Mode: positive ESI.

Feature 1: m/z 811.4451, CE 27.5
abundant:
811.445 [precursor]
less abundant:
501.231 [C22H38NaO11+]
low abundance:
67.055 [C5H7+] 73.029 [C3H5O2+] 79.055 [C6H7+] 81.071 [C6H9+] 85.029 [C4H5O2+] 91.055 [C7H7+] 97.029 [C5H5O2+] 551.284 [C27H44NaO10+]
Best ion formula, uncertain: C40H68NaO15+.

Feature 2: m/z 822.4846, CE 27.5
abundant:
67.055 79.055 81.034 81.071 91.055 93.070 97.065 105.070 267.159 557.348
Fragments with one fitting formula: 105.070 C8H9+, 97.065 C6H9O+, 93.070 C7H9+, 91.055 C7H7+. Commonly read as 91.055 (benzyl or tropylium), though other structures fit.

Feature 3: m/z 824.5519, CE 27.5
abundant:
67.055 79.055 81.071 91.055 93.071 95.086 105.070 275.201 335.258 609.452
Fragments with one fitting formula: 105.070 C8H9+, 95.086 C7H11+, 93.071 C7H9+, 91.055 C7H7+. Commonly read as 91.055 (benzyl or tropylium), though other structures fit.

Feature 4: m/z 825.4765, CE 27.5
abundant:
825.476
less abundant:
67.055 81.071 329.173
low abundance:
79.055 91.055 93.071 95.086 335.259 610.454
Fragments with one fitting formula: 95.086 C7H11+, 91.055 C7H7+. Commonly read as 91.055 (benzyl or tropylium), though other structures fit.

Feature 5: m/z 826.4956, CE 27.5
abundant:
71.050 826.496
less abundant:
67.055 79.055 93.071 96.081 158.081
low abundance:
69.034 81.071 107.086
Fragments with one fitting formula: 158.081 C7H12NO3+, 107.086 C8H11+, 96.081 C6H10N+, 93.071 C7H9+.

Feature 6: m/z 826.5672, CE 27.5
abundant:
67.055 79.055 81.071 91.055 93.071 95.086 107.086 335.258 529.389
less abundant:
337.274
Fragments with one fitting formula: 107.086 C8H11+, 95.086 C7H11+, 93.071 C7H9+, 91.055 C7H7+. Commonly read as 91.055 (benzyl or tropylium), though other structures fit.

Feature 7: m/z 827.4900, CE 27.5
abundant:
827.492 [precursor]
less abundant:
67.055 [C5H7+]
low abundance:
61.029 [C2H5O2+] 81.070 [C6H9+] 85.029 [C4H5O2+] 95.086 [C7H11+] 109.102 [C8H13+] 229.144 [C12H21O4+] 331.189 [C18H28NaO4+] 519.294 [C27H44NaO8+]
Ion C45H72NaO12+, likely [M+Na]+ of C45H72O12; structure open.

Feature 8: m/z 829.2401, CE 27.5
abundant:
163.039 [C9H7O3+] 331.081 [C17H15O7+]
less abundant:
127.039 [C6H7O3+] 135.044 [C8H7O2+] 145.029 [C9H5O2+] 169.050 [C8H9O4+] 256.037 [C14H8O5+•] 271.060 [C15H11O5+] 299.055 [C16H11O6+] 473.108 [C23H21O11+]
Tentatively O=C(C=Cc1ccc(OC2OC(CO)C(O)C(O)C2O)c(O)c1)OCC1OC(OC(=O)C=Cc2ccc(OC3OC(CO)C(O)C(O)C3O)c(O)c2)C(O)C(O)C1O or a related isomer (C36H44O22, [M+H]+).

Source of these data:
Source given for the study: Juncus setchuensis
Acquired on: Q Exactive
Study: Reference metabolome of Juncus setchuensis, several tissues, redundant spectra removed
